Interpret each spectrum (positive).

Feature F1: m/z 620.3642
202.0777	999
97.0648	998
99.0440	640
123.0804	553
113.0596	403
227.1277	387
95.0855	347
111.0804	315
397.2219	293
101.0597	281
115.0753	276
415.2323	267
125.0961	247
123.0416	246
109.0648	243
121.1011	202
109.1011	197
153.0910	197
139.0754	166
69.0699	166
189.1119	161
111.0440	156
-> Best ion formula, uncertain: C30H54NO12+. RT = 533 s.
Peak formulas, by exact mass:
  69.0699 C5H9+
  95.0855 C7H11+
  97.0648 C6H9O+
  99.0440 C5H7O2+
  101.0597 C5H9O2+
  109.0648 C7H9O+
  109.1011 C8H13+
  111.0440 C6H7O2+
  111.0804 C7H11O+
  113.0596 C6H9O2+
  115.0753 C6H11O2+
  139.0754 C8H11O2+
  153.0910 C9H13O2+
  189.1119 C9H17O4+
  227.1277 C12H19O4+
  397.2219 C21H33O7+
  415.2323 C21H35O8+

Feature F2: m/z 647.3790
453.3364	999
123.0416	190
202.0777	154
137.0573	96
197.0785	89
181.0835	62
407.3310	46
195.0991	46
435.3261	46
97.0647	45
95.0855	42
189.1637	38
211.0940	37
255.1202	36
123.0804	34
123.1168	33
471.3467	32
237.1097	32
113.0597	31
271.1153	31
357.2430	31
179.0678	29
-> Likely formula C36H54O10 ([M+H]+, ion C36H55O10+). RT = 524 s.
Peak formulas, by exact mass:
  95.0855 C7H11+
  97.0647 C6H9O+
  407.3310 C29H43O+
  435.3261 C30H43O2+
  453.3364 C30H45O3+

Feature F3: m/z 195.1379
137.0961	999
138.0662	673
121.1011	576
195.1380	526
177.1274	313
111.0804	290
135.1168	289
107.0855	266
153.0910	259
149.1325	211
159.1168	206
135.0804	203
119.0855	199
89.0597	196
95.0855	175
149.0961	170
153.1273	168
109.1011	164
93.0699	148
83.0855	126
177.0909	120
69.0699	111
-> Likely formula C12H18O2 ([M+H]+, ion C12H19O2+). RT = 530 s.
Peak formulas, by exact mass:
  69.0699 C5H9+
  83.0855 C6H11+
  93.0699 C7H9+
  95.0855 C7H11+
  107.0855 C8H11+ loss of C4H8O2
  109.1011 C8H13+ loss of C4H6O2
  111.0804 C7H11O+ loss of C5H8O
  119.0855 C9H11+ loss of C3H8O2
  135.0804 C9H11O+ loss of C3H8O
  135.1168 C10H15+ loss of C2H4O2
  149.0961 C10H13O+ loss of C2H6O
  149.1325 C11H17+ loss of CH2O2
  153.0910 C9H13O2+ loss of C3H6
  153.1273 C10H17O+ loss of C2H2O
  159.1168 C12H15+ loss of 2 H2O
  177.1274 C12H17O+ loss of H2O
  195.1380 precursor

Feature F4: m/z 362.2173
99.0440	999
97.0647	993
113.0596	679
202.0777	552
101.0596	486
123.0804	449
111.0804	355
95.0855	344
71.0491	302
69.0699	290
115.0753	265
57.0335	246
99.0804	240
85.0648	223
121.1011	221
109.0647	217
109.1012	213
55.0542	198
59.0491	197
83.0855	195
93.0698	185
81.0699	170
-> Likely formula C17H28O7 ([M+NH4]+, ion C17H32NO7+). RT = 553 s.
Peak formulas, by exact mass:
  55.0542 C4H7+
  57.0335 C3H5O+
  59.0491 C3H7O+
  69.0699 C5H9+
  71.0491 C4H7O+
  81.0699 C6H9+
  83.0855 C6H11+
  85.0648 C5H9O+
  93.0698 C7H9+
  95.0855 C7H11+
  97.0647 C6H9O+
  99.0440 C5H7O2+
  99.0804 C6H11O+
  101.0596 C5H9O2+
  109.0647 C7H9O+
  109.1012 C8H13+
  111.0804 C7H11O+
  113.0596 C6H9O2+
  115.0753 C6H11O2+

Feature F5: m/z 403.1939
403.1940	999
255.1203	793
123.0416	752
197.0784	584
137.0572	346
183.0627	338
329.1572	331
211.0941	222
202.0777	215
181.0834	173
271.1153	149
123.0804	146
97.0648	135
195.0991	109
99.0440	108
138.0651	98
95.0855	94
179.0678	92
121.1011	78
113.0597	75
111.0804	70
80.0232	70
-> Best ion formula, uncertain: C17H32NaO9+. RT = 550 s.
Peak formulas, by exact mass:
  95.0855 C7H11+
  97.0648 C6H9O+
  99.0440 C5H7O2+
  111.0804 C7H11O+
  113.0597 C6H9O2+
  137.0572 C6H10NaO2+
  179.0678 C8H12NaO3+
  181.0834 C8H14NaO3+
  183.0627 C7H12NaO4+
  195.0991 C9H16NaO3+
  197.0784 C8H14NaO4+
  211.0941 C9H16NaO4+
  255.1203 C11H20NaO5+
  271.1153 C11H20NaO6+
  329.1572 C14H26NaO7+ loss of C3H6O2
  403.1940 precursor

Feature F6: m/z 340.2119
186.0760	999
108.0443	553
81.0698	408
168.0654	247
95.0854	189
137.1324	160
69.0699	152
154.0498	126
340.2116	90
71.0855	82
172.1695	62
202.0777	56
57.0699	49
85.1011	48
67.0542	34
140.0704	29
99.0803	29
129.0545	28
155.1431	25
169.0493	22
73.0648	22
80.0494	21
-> Likely formula C18H29NO5 ([M+H]+, ion C18H30NO5+). RT = 544 s.
Peak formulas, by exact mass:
  57.0699 C4H9+
  69.0699 C5H9+
  71.0855 C5H11+
  81.0698 C6H9+
  85.1011 C6H13+
  95.0854 C7H11+
  108.0443 C6H6NO+
  137.1324 C10H17+
  154.0498 C7H8NO3+
  168.0654 C8H10NO3+
  172.1695 C10H22NO+
  186.0760 C8H12NO4+
  340.2116 precursor

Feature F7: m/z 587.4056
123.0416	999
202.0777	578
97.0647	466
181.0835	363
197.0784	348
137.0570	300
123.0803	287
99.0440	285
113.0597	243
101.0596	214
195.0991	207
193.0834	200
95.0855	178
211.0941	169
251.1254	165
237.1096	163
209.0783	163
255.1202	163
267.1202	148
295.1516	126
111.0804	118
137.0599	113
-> Composition C34H55N2O6+; not identified further. A better scan would help confirm this. RT = 522 s

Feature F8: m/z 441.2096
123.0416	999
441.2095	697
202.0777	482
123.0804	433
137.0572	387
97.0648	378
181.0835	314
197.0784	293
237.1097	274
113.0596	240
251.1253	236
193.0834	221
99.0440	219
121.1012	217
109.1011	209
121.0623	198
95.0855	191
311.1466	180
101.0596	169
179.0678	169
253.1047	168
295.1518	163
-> Likely formula C20H34O9 ([M+Na]+, ion C20H34NaO9+). RT = 550 s.
Peak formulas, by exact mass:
  95.0855 C7H11+
  97.0648 C6H9O+
  99.0440 C5H7O2+
  101.0596 C5H9O2+
  109.1011 C8H13+
  113.0596 C6H9O2+
  121.0623 C6H10NaO+
  137.0572 C6H10NaO2+
  179.0678 C8H12NaO3+
  181.0835 C8H14NaO3+
  193.0834 C9H14NaO3+
  197.0784 C8H14NaO4+
  237.1097 C11H18NaO4+
  251.1253 C12H20NaO4+
  253.1047 C11H18NaO5+
  295.1518 C14H24NaO5+
  311.1466 C14H24NaO6+
  441.2095 precursor

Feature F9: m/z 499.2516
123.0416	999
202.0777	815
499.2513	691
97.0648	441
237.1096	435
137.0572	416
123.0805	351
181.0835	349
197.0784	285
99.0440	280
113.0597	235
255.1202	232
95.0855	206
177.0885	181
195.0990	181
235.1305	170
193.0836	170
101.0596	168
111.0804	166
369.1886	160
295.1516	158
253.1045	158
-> Likely formula C23H40O10 ([M+Na]+, ion C23H40NaO10+). RT = 547 s.
Peak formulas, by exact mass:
  95.0855 C7H11+
  97.0648 C6H9O+
  99.0440 C5H7O2+
  101.0596 C5H9O2+
  111.0804 C7H11O+
  113.0597 C6H9O2+
  137.0572 C6H10NaO2+
  177.0885 C9H14NaO2+
  181.0835 C8H14NaO3+
  193.0836 C9H14NaO3+
  195.0990 C9H16NaO3+
  197.0784 C8H14NaO4+
  235.1305 C12H20NaO3+
  237.1096 C11H18NaO4+
  253.1045 C11H18NaO5+
  255.1202 C11H20NaO5+
  295.1516 C14H24NaO5+
  369.1886 C17H30NaO7+
  499.2513 precursor

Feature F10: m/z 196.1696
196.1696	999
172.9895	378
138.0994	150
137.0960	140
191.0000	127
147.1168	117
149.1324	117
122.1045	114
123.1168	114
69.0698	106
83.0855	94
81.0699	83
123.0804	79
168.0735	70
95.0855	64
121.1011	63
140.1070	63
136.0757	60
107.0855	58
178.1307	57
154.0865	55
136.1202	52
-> Best ion formula, uncertain: C12H22NO+. RT = 554 s.
Peak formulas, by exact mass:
  69.0698 C5H9+
  81.0699 C6H9+
  83.0855 C6H11+
  95.0855 C7H11+
  107.0855 C8H11+ loss of C4H11NO
  140.1070 C8H14NO+ loss of C4H8
  147.1168 C11H15+ loss of CH7NO
  149.1324 C11H17+ loss of CH5NO
  196.1696 precursor
Candidates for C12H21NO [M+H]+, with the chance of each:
  3-Amino-5,7-dimethyl-1-adamantanol, CC12CC3(C)CC(N)(C1)CC(O)(C2)C3: 0.21
  5,5,8a-trimethyl-1,2,3,6,7,8-hexahydroisoquinolin-6-ol, CC12CCC(O)C(C)(C)C1=CCNC2: 0.07
  none of these: 0.72

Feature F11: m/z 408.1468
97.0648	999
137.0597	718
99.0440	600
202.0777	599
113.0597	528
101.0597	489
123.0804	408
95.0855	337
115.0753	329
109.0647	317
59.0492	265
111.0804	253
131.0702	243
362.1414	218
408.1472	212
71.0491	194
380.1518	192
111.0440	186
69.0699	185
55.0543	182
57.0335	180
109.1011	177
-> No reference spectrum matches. Formula candidates: C20H26NO6S+ (score 0.45, explains 100%). Neutral losses: CO to 380.1518, CH2O2 to 362.1414. Fragments with one fitting formula: 137.0597 C8H9O2+, 131.0702 C6H11O3+, 115.0753 C6H11O2+, 113.0597 C6H9O2+, 111.0804 C7H11O+, 111.0440 C6H7O2+, 109.1011 C8H13+, 109.0647 C7H9O+, 101.0597 C5H9O2+, 99.0440 C5H7O2+, 97.0648 C6H9O+, 95.0855 C7H11+, 71.0491 C4H7O+, 69.0699 C5H9+, 59.0492 C3H7O+, 57.0335 C3H5O+, 55.0543 C4H7+. RT = 551 s

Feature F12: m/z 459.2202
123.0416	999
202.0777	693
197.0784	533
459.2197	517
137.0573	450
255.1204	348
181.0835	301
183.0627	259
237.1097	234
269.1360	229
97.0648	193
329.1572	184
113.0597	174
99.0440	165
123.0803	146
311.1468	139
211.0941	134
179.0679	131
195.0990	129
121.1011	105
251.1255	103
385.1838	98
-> Likely formula C20H36O10 ([M+Na]+, ion C20H36NaO10+). RT = 550 s.
Peak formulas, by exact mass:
  97.0648 C6H9O+
  99.0440 C5H7O2+
  113.0597 C6H9O2+
  137.0573 C6H10NaO2+
  179.0679 C8H12NaO3+
  181.0835 C8H14NaO3+
  183.0627 C7H12NaO4+
  195.0990 C9H16NaO3+
  197.0784 C8H14NaO4+
  211.0941 C9H16NaO4+
  237.1097 C11H18NaO4+
  251.1255 C12H20NaO4+
  255.1204 C11H20NaO5+
  269.1360 C12H22NaO5+
  311.1468 C14H24NaO6+
  329.1572 C14H26NaO7+
  385.1838 C17H30NaO8+ loss of C3H6O2
  459.2197 precursor

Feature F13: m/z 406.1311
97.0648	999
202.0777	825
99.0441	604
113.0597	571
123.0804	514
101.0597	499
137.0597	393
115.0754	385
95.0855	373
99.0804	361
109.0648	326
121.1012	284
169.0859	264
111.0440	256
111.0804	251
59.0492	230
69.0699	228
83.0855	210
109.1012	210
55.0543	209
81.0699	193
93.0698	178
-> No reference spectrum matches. Formula candidates: C20H24NO6S+ (score 0.21, explains 100%). Fragments with one fitting formula: 169.0859 C9H13O3+, 137.0597 C8H9O2+, 115.0754 C6H11O2+, 113.0597 C6H9O2+, 111.0804 C7H11O+, 111.0440 C6H7O2+, 109.1012 C8H13+, 109.0648 C7H9O+, 101.0597 C5H9O2+, 99.0804 C6H11O+, 99.0441 C5H7O2+, 97.0648 C6H9O+, 95.0855 C7H11+, 93.0698 C7H9+, 83.0855 C6H11+, 81.0699 C6H9+, 69.0699 C5H9+, 59.0492 C3H7O+, 55.0543 C4H7+. RT = 529 s

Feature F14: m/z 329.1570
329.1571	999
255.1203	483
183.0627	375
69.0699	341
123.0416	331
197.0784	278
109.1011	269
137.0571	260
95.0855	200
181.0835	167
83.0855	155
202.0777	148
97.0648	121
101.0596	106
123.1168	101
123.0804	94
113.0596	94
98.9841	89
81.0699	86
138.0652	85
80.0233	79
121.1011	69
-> Likely formula C14H26O7 ([M+Na]+, ion C14H26NaO7+). RT = 549 s.
Peak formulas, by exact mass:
  69.0699 C5H9+
  81.0699 C6H9+
  83.0855 C6H11+
  95.0855 C7H11+
  97.0648 C6H9O+
  101.0596 C5H9O2+
  109.1011 C8H13+
  113.0596 C6H9O2+
  137.0571 C6H10NaO2+
  181.0835 C8H14NaO3+
  183.0627 C7H12NaO4+
  197.0784 C8H14NaO4+
  255.1203 C11H20NaO5+ loss of C3H6O2
  329.1571 precursor

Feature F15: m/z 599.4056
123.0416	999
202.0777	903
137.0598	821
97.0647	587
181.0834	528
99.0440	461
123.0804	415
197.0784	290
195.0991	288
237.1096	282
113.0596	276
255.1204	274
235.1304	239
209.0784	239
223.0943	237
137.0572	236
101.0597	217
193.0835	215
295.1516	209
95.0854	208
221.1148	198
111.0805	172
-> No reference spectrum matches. No formula scored well. Fragments with one fitting formula: 137.0598 C8H9O2+, 113.0596 C6H9O2+, 111.0805 C7H11O+, 101.0597 C5H9O2+, 99.0440 C5H7O2+, 97.0647 C6H9O+, 95.0854 C7H11+. RT = 528 s

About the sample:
This injection: method: laboratory 19; run type: pooled QC
Dataset: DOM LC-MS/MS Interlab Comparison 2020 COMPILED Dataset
